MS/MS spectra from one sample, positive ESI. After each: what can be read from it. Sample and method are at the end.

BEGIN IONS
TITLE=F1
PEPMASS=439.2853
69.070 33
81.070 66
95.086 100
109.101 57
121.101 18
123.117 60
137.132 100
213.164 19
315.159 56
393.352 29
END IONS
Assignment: Ion formula probably C28H39O4+. A better scan would help confirm this. Retention 7.7 min.

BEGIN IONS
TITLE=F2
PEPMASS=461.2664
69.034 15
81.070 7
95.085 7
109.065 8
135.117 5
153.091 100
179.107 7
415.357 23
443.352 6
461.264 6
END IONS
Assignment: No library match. Ranked ion formulas (unconfirmed): C23H42O7P+ (score 0.49, explains 87%). Low-mass fragments fit 153.091 C9H13O2+, 109.065 C7H9O+, 69.034 C4H5O+. Retention 7.7 min.

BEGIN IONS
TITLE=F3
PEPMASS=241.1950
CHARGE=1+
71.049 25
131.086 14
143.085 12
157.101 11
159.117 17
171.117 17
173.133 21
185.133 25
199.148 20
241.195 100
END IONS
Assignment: Ion formula probably C18H25+. Retention 7.6 min.

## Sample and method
Source given for the study: environmental samples
Acquired on: Q Exactive
Preparation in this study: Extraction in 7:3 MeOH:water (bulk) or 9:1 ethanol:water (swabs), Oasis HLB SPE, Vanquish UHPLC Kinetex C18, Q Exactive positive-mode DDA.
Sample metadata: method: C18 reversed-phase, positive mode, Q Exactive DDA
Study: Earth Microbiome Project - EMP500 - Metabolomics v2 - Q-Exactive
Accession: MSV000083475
